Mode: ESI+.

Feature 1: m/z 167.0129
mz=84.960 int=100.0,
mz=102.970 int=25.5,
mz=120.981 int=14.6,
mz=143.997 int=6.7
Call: Likely inorganic or metal-containing ion. Estimated probability 0.80. Retention 6.2 min.

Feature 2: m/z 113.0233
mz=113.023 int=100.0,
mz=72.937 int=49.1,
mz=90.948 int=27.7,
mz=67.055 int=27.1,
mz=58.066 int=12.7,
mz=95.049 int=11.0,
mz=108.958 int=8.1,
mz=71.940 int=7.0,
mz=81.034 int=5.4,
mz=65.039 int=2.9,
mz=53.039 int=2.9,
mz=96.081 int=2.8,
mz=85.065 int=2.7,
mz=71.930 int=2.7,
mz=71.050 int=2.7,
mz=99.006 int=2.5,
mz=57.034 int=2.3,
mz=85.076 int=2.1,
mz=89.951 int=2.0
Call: Tentative composition C5H5O3+. Retention 6.5 min.

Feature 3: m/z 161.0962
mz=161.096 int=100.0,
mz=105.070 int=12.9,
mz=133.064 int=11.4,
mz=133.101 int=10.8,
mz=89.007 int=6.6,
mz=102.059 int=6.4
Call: Ion C11H13O+, likely [M+H]+ of C11H12O; structure open. Estimated probability 0.79. Retention 6.6 min.
Peak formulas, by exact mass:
105.070: C8H9+ loss of C3H4O
133.064: C9H9O+ loss of C2H4
133.101: C10H13+ loss of CO
161.096: precursor
Ranked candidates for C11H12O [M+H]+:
3-(1-methylcyclopropyl)benzaldehyde, CC1(c2cccc(C=O)c2)CC1 (0.16)
7-methyl-2,3-dihydro-1H-indene-5-carbaldehyde, Cc1cc(C=O)cc2c1CCC2 (0.06)
4-[(E)-but-2-en-2-yl]benzaldehyde, CC=C(C)c1ccc(C=O)cc1 (0.05)
something else (0.73)

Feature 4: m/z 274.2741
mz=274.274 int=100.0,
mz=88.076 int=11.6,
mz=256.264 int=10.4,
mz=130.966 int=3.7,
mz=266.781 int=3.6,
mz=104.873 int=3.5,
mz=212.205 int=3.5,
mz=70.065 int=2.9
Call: [M+H]+ of C16H35NO2; a weak lead is Lauryldiethanolamine, CCCCCCCCCCCCN(CCO)CCO or something close to it. Estimated probability 0.61. Retention 6.7 min.
Peak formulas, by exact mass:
70.065: C4H8N+
88.076: C4H10NO+
256.264: C16H34NO+ loss of H2O
274.274: precursor
Ranked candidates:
Lauryldiethanolamine, CCCCCCCCCCCCN(CCO)CCO as [M+H]+ (0.61)
Palmitic acid, CCCCCCCCCCCCCCCC(=O)O as [M+NH4]+ (0.10)
something else (0.29)

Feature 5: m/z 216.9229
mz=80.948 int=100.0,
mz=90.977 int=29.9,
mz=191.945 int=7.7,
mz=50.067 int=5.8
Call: Likely inorganic or metal-containing ion. Estimated probability 0.65. Retention 6.6 min.

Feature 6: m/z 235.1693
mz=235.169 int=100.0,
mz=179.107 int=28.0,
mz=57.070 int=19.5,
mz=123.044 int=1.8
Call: [M+H]+ of C15H22O2, probably 3,5-Ditert-butyl-4-hydroxybenzaldehyde, CC(C)(C)c1cc(C=O)cc(C(C)(C)C)c1O. Estimated probability 0.88. Retention 6.3 min.
Peak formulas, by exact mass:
57.070: C4H9+ (*C(C)(C)C)
123.044: C7H7O2+
179.107: C11H15O2+ (*c1cc(C=O)cc(C(C)(C)C)c1O)
235.169: precursor
Ranked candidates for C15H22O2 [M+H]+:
3,5-Ditert-butyl-4-hydroxybenzaldehyde, CC(C)(C)c1cc(C=O)cc(C(C)(C)C)c1O (0.88)
3,5-Di-tert-butylsalicylaldehyde, CC(C)(C)c1cc(C=O)c(O)c(C(C)(C)C)c1 (0.06)
something else (0.06)

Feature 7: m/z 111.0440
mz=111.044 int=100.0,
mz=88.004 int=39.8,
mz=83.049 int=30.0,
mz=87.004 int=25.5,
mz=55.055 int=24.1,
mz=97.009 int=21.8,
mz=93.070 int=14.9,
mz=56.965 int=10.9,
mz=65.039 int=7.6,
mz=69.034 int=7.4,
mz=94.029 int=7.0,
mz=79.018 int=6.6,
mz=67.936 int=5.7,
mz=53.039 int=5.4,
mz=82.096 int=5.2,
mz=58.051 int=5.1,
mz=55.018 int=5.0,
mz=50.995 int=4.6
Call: Ion C6H7O2+, likely [M+H]+ of C6H6O2; structure open. Retention 6.2 min.

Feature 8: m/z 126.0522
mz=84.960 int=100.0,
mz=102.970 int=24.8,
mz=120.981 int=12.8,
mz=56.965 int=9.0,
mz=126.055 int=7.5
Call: Likely inorganic or metal-containing ion. Estimated probability 0.80. Retention 6.7 min.

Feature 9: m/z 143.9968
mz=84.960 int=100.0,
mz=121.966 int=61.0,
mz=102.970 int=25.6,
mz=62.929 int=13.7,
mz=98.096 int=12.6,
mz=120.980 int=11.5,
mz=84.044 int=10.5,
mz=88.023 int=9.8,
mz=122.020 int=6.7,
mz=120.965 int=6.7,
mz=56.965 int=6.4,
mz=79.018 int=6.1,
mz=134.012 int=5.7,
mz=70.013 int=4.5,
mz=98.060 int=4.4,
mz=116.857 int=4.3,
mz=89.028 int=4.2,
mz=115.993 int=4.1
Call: Likely inorganic or metal-containing ion. Estimated probability 0.80. Retention 6.1 min.

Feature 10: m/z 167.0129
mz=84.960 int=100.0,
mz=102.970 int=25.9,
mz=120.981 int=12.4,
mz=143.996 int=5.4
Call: Likely inorganic or metal-containing ion. Estimated probability 0.80. Retention 6.6 min.

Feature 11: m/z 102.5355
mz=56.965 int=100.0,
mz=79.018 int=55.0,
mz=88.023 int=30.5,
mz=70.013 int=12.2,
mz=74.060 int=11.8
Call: Formula: undetermined. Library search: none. Retention 6.5 min.

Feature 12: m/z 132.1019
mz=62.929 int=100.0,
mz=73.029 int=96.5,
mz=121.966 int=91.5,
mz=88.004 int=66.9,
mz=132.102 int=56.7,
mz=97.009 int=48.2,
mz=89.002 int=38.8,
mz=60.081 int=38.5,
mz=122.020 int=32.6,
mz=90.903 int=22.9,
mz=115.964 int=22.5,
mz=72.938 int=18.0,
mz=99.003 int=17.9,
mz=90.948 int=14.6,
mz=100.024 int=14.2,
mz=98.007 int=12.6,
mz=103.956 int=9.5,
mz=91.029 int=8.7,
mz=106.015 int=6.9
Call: Composition C6H14NO2+; not identified further. Some main peaks are unassigned, so the spectrum may be mixed. Retention 6.7 min.

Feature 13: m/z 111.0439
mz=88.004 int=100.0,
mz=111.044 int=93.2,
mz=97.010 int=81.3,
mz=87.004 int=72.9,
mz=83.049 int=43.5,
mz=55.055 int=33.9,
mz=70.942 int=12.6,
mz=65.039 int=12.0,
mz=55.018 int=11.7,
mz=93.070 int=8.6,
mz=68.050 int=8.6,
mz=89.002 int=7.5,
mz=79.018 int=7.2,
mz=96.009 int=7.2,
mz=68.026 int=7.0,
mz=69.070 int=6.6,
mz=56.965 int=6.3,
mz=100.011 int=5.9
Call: Ion C6H7O2+, likely [M+H]+ of C6H6O2; structure open. Retention 6.6 min.

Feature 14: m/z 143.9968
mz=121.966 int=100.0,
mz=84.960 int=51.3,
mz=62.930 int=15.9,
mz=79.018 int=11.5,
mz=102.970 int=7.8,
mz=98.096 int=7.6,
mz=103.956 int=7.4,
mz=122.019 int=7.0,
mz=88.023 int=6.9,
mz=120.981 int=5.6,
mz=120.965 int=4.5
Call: Likely inorganic or metal-containing ion. Estimated probability 0.80. Retention 6.5 min.

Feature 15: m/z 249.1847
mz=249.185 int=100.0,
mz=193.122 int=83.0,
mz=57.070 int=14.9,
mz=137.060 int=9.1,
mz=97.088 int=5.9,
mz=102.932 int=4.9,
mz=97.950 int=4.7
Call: [M+H]+ of C16H24O2, probably 3',5'-Bis(tert-butyl)-4'-hydroxyacetophenone, CC(=O)c1cc(C(C)(C)C)c(O)c(C(C)(C)C)c1. Estimated probability 0.75. Retention 6.3 min.
Peak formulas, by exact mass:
57.070: C4H9+ (*C(C)(C)C)
137.060: C8H9O2+
193.122: C12H17O2+ (*c1cc(C(C)=O)cc(C(C)(C)C)c1O)
249.185: precursor
Ranked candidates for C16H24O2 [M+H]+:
3',5'-Bis(tert-butyl)-4'-hydroxyacetophenone, CC(=O)c1cc(C(C)(C)C)c(O)c(C(C)(C)C)c1 (0.75)
1-(3,5-ditert-butyl-2-hydroxyphenyl)ethanone, CC(=O)c1cc(C(C)(C)C)cc(C(C)(C)C)c1O (0.03)
7-tert-butyl-2,2,8-trimethyl-3,4-dihydrochromen-6-ol, Cc1c2c(cc(O)c1C(C)(C)C)CCC(C)(C)O2 (0.03)
something else (0.19)

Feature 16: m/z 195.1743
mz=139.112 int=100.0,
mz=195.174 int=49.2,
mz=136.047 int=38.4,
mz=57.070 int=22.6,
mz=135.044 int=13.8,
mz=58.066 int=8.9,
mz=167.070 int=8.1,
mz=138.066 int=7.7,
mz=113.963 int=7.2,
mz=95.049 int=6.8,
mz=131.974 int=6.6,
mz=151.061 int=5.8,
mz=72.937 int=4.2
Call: Ion C13H23O+, likely [M+H]+ of C13H22O; structure open. This scan alone may not settle the call. Estimated probability 0.75. Retention 6.1 min.
Peak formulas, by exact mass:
57.070: C4H9+
95.049: C6H7O+
139.112: C9H15O+ loss of C4H8
195.174: precursor

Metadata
Instrument: Q Exactive
Sample: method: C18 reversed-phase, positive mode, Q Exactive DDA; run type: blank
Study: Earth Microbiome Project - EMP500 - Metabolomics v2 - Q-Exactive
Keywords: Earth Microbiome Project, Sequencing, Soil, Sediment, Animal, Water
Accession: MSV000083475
